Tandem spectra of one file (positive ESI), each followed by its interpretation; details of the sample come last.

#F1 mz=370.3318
106.0863 [100] C4H12NO2+ / 309.2787 [25] C20H37O2+ / 352.3209 [4] C22H42NO2+ / 370.3317 [15] C22H44NO3+ precursor
Identity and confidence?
Likely the lipid FA 18:1 amide of diethanolamine (C22H43NO3, [M+H]+). Retention time: 24.0 min.

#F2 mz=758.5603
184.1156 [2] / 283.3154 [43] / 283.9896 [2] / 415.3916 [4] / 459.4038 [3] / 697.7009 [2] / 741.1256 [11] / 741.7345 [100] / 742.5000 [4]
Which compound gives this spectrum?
Ion formula C38H80NO13+; adduct and structure open. A better scan would help confirm this. Much of the strong signal is not assigned to this ion. Retention time: 24.0 min.

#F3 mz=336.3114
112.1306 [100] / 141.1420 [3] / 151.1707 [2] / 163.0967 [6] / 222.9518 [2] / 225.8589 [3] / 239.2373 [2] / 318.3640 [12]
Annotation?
Ion formula C19H38N5+; adduct and structure open. A better scan would help confirm this. Much of the strong signal is not assigned to this ion. Retention time: 24.0 min.

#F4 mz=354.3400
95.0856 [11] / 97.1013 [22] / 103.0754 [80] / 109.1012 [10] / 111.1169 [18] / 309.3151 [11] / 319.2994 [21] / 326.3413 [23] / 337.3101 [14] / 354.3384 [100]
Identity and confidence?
By mass alone: 111.1169 C8H15+, 109.1012 C8H13+, 97.1013 C7H13+, 95.0856 C7H11+. Formula: undetermined. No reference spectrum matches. Retention time: 23.8 min.

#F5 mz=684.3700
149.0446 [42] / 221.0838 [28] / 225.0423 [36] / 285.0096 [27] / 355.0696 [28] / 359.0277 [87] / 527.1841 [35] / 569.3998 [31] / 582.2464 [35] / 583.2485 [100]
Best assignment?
Reads as siloxane background ion. Retention time: 24.1 min.

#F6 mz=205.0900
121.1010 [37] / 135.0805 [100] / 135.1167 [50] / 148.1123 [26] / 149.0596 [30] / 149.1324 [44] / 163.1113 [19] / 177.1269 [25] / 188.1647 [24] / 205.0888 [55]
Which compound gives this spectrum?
Formula: undetermined. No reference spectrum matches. Retention time: 24.3 min.

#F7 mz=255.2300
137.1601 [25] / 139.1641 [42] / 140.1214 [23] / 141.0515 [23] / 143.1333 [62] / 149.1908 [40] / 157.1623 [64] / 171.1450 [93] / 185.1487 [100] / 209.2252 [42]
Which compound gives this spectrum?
Ion formula probably C16H31O2+. A better scan would help confirm this. Much of the strong signal is not assigned to this ion. Retention time: 23.7 min.

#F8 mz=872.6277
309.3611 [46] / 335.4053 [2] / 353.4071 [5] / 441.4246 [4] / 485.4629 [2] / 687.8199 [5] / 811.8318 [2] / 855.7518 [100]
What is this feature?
Ion formula C44H90NO15+; adduct and structure open. A better scan would help confirm this. Much of the strong signal is not assigned to this ion. Retention time: 24.1 min.

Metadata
Species: Homo sapiens
MS platform: LTQ Orbitrap Velos
Study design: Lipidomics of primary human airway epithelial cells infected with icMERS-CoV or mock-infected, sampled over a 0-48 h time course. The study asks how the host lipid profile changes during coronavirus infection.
Time: 0 h
Treatment: mock infection
Material: primary human airway epithelial cells
Method: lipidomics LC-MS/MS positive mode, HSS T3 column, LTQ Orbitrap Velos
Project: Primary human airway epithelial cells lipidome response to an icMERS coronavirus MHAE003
